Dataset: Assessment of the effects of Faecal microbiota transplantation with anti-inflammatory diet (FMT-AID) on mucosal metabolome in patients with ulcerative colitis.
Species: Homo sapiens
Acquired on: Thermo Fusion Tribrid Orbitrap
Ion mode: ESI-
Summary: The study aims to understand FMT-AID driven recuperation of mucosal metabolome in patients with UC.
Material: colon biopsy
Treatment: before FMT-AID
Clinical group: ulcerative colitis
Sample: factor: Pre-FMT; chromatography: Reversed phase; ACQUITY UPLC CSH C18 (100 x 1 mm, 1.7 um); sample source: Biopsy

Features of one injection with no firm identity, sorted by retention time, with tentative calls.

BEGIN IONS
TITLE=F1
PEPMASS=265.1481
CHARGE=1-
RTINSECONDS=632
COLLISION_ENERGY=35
79.9571 2
96.9598 100 HO4S-
265.1476 48 C12H25O4S- precursor
END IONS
Likely Dodecyl sulfate, CCCCCCCCCCCCOS(=O)(=O)O or a close isomer (C12H26O4S, [M-H]-). Likely class: Organic sulfuric acids and derivatives.
Chance of each structure for C12H26O4S [M-H]-: Dodecyl sulfate, CCCCCCCCCCCCOS(=O)(=O)O 0.80; something else 0.20

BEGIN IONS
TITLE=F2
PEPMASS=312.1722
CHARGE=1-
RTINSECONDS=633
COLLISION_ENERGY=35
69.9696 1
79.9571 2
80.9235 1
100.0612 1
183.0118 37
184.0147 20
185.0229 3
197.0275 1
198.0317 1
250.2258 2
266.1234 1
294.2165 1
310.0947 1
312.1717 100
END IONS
Ion C17H27O3S-, likely [M-H]- of C17H28O3S; structure open. Likely class: Benzene and substituted derivatives. The selected precursor is its M+1 isotope peak.

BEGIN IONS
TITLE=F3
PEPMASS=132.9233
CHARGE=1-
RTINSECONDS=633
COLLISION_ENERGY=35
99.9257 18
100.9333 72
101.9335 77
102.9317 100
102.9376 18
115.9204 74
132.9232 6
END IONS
Reads as inorganic or metal-containing ion.

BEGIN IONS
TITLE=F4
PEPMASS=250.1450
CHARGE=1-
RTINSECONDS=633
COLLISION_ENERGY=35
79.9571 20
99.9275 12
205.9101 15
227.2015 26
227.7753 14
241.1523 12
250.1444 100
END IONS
The ion is C14H20NO3-. This scan alone may not settle the call. Much of the strong signal is not assigned to this ion.

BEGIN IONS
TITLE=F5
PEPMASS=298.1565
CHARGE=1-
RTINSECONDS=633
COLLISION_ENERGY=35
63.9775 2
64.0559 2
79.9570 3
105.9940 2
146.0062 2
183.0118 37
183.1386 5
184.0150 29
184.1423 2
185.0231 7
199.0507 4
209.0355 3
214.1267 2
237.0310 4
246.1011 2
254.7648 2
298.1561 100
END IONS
The ion is C16H25O3S-. The selected precursor is its M+1 isotope peak.

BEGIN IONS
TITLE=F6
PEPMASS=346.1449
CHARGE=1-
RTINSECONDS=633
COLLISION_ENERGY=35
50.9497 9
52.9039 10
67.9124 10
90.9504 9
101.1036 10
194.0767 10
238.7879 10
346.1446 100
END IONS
The ion is C22H20NO3-. This scan alone may not settle the call.

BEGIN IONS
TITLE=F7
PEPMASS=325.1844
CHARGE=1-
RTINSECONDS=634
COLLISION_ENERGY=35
170.0039 2
183.0119 47 C8H7O3S-
184.0198 5 C8H8O3S-•
197.0275 2 C9H9O3S-
198.0354 1
325.1841 100 C18H29O3S- precursor
END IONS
[M-H]- of C18H30O3S; a weak lead is 4-dodecan-6-ylbenzenesulfonic acid, CCCCCCC(CCCCC)c1ccc(S(=O)(=O)O)cc1 or something close to it. Likely class: Benzene and substituted derivatives.
Chance of each structure for C18H30O3S [M-H]-: 4-dodecan-3-ylbenzenesulfonic acid, CCCCCCCCCC(CC)c1ccc(S(=O)(=O)O)cc1 0.30; 4-dodecan-2-ylbenzenesulfonic acid, CCCCCCCCCCC(C)c1ccc(S(=O)(=O)O)cc1 0.09; 4-dodecan-6-ylbenzenesulfonic acid, CCCCCCC(CCCCC)c1ccc(S(=O)(=O)O)cc1 0.03; 4-(4,6,8-trimethylnonan-3-yl)benzenesulfonic acid, CCC(c1ccc(S(=O)(=O)O)cc1)C(C)CC(C)CC(C)C 0.03; something else 0.55

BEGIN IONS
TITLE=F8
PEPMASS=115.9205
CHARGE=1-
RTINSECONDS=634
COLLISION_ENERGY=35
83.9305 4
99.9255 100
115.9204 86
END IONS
Reads as inorganic or metal-containing ion.
